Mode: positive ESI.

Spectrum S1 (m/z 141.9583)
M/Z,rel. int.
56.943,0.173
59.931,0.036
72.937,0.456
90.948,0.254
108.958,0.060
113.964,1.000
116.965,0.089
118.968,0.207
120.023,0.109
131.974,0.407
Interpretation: Likely inorganic or metal-containing ion. RT = 12.3 min

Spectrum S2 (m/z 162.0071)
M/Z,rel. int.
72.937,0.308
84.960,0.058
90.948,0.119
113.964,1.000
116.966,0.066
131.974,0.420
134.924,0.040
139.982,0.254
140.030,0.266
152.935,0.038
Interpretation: Likely inorganic or metal-containing ion. RT = 12.2 min

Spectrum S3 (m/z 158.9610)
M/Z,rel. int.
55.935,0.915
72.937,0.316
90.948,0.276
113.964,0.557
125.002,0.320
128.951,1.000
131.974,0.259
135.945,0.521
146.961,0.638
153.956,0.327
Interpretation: Likely inorganic or metal-containing ion. RT = 12.4 min

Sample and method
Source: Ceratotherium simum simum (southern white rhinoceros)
Mass spectrometer: Q Exactive
This injection: sex: male; health: healthy; material: feces; method: C18 reverse phase, positive ESI, Q Exactive; extract: methanol-water (1:1)
Study: SD Zoo - Rhino fecal samples 2019
